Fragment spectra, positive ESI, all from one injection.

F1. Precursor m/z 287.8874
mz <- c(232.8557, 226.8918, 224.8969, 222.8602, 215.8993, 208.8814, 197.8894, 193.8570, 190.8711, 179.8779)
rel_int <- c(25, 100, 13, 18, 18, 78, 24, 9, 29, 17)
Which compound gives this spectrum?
Likely inorganic or metal-containing ion. (p = 0.80). Retention 12.4 min.

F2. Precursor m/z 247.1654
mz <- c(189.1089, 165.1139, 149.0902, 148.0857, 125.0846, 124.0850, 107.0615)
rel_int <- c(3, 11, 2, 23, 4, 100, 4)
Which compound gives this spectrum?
Ion formula probably C12H19N6+. (p = 0.74). Retention 12.2 min.
Annotated peaks: 124.0850 = C6H10N3+ | 148.0857 = C8H10N3+

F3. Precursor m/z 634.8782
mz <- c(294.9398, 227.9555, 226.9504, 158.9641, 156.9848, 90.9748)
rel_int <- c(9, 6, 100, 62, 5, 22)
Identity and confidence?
Likely inorganic or metal-containing ion. (p = 0.80). Retention 11.7 min.

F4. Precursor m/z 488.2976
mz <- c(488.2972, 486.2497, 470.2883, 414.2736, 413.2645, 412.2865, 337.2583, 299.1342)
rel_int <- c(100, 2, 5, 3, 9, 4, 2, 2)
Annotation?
[M+Na]+ of C26H43NO6; best candidate, uncertain: glycocholic acid, CC(CCC(=O)NCC(=O)O)C1CCC2C3C(O)CC4CC(O)CCC4(C)C3CC(O)C12C. (p = 0.55). Retention 4.8 min.
Chance of each structure for C26H43NO6 [M+Na]+: glycocholic acid, CC(CCC(=O)NCC(=O)O)C1CCC2C3C(O)CC4CC(O)CCC4(C)C3CC(O)C12C (0.55) | CC(CCC(=O)NCC(=O)O)C1CCC2C3CC(O)C4CC(O)CCC4(C)C3CC(O)C12C (0.04) | none of these (0.41)

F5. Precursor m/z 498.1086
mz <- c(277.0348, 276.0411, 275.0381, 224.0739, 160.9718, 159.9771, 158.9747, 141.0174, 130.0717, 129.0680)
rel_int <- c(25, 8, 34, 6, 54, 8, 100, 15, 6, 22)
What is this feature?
Ion formula probably C23H26Cl2NO7+. (p = 0.59). Retention 5.5 min.
Chance of each structure for C23H25Cl2NO7 [M+H]+: CN(OC1OC(C(=O)O)C(O)C(O)C1O)C1CCC(c2ccc(Cl)c(Cl)c2)c2ccccc21 (0.09) | CON(C1CCC(c2ccc(Cl)c(Cl)c2)c2ccccc21)C1OC(C(=O)O)C(O)C(O)C1O (in silico) (0.07) | none of these (0.84)
Annotated peaks: 129.0680 = C10H9+ | 141.0174 = C6H5O4+ | 158.9747 = C7H5Cl2+ | 224.0739 = C7H14NO7+ | 275.0381 = C16H13Cl2+ | 277.0348 = C12H15Cl2O3+

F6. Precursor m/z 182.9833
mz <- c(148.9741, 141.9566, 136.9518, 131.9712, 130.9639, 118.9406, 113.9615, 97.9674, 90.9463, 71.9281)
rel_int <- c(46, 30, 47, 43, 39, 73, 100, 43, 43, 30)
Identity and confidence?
Likely inorganic or metal-containing ion. (p = 0.80). Retention 12.4 min.

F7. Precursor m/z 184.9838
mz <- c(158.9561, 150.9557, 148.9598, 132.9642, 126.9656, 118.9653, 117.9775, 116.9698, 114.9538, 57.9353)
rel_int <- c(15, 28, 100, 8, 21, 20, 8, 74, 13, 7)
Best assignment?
Likely inorganic or metal-containing ion. (p = 0.80). Retention 12.2 min.

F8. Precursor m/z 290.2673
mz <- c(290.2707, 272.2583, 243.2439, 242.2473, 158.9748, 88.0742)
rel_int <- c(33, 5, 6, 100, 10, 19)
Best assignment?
Likely formula C16H35NO3 ([M+H]+, ion C16H36NO3+). (p = 0.80). Retention 5.4 min.
Chance of each structure for C16H35NO3 [M+H]+: N,N-bis(2-hydroxyethyl)dodecan-1-amine oxide, CCCCCCCCCCCC[N+]([O-])(CCO)CCO (0.46) | none of these (0.54)
Annotated peaks: 88.0742 = C4H10NO+ | 242.2473 = C15H32NO+

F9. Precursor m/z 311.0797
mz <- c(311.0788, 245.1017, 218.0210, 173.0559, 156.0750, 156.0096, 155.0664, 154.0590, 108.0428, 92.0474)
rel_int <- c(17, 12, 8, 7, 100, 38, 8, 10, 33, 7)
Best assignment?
[M+H]+ of C12H14N4O4S, probably Sulfadimethoxine, COc1cc(NS(=O)(=O)c2ccc(N)cc2)nc(OC)n1. (p = 0.79). Retention 3.8 min.
Chance of each structure for C12H14N4O4S [M+H]+: Sulfadimethoxine, COc1cc(NS(=O)(=O)c2ccc(N)cc2)nc(OC)n1 (0.79) | sulphamoprine, COc1cc(OC)nc(NS(=O)(=O)c2ccc(N)cc2)n1 (0.09) | Sulfadoxine, COc1ncnc(NS(=O)(=O)c2ccc(N)cc2)c1OC (0.05) | none of these (0.07)
Annotated peaks: 92.0474 = C6H6N+ from *c1ccc(N)cc1 | 108.0428 = C6H6NO+ | 154.0590 = C6H8N3O2+ from *Nc1cc(OC)nc(OC)n1 | 156.0096 = C6H6NO2S+ from *S(=O)(=O)c1ccc(N)cc1 | 156.0750 = C6H10N3O2+ from *Nc1cc(OC)nc(OC)n1 | 218.0210 = C6H8N3O4S+ from *S(=O)(=O)Nc1cc(OC)nc(OC)n1 | 245.1017 = C12H13N4O2+ | 311.0788 = precursor

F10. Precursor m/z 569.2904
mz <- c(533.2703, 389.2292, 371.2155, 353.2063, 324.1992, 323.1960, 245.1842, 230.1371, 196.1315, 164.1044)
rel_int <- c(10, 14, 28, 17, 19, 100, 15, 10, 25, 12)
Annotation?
Precursor loses C12H20O10 to 245.1842. Retention 2.3 min.

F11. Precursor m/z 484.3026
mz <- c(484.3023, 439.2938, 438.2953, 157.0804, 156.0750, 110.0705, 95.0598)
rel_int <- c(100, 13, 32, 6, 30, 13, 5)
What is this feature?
Precursor loses CH2O2 to 438.2953. By mass alone: 95.0598 C5H7N2+. Retention 3.8 min.

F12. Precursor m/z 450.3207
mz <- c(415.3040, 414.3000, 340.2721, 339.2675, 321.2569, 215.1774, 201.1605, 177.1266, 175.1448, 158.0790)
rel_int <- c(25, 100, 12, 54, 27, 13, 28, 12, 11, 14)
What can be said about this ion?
The ion is C26H44NO5+. Retention 5.3 min.

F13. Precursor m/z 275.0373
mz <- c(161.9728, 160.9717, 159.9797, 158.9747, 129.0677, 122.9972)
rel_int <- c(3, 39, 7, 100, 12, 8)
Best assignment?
Ion formula probably C16H13Cl2+. (p = 0.80). Retention 4.7 min.
Annotated peaks: 122.9972 = C7H4Cl+ | 129.0677 = C10H9+ | 158.9747 = C7H5Cl2+

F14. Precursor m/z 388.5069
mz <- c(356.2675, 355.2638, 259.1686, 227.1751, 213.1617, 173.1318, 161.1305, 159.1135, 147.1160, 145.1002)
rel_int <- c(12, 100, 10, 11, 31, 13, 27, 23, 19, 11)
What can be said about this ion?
By mass alone: 173.1318 C13H17+, 147.1160 C11H15+, 145.1002 C11H13+. Retention 5.2 min.

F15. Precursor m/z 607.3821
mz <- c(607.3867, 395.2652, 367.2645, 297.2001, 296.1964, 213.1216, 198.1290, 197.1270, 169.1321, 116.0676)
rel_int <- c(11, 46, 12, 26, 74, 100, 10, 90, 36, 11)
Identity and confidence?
Tentatively CC(C)C(NC(=O)C1CCCN1)C(=O)NC(C(=O)NC(C(=O)N1CCCC1C(=O)N1CCCC1C(=O)O)C(C)C)C(C)C or a related isomer (C30H50N6O7, [M+H]+). (p = 0.65). Retention 3.1 min.
Chance of each structure for C30H50N6O7 [M+H]+: CC(C)C(NC(=O)C1CCCN1)C(=O)NC(C(=O)NC(C(=O)N1CCCC1C(=O)N1CCCC1C(=O)O)C(C)C)C(C)C (0.65) | CC(C)C(N)C(=O)N1CCCC1C(=O)NC(C(=O)NC(C(=O)N1CCCC1C(=O)N1CCCC1C(=O)O)C(C)C)C(C)C (in silico) (0.04) | none of these (0.31)
Annotated peaks: 169.1321 = C9H17N2O+ | 197.1270 = C10H17N2O2+ | 213.1216 = C10H17N2O3+ | 395.2652 = C25H35N2O2+

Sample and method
Species: Homo sapiens
Instrument: impact
Sample metadata: treatment: surgery (ileocolonic resection or colectomy); material: feces; clinical group: ulcerative colitis
Study: SEED Grants - IBD Fecal
MassIVE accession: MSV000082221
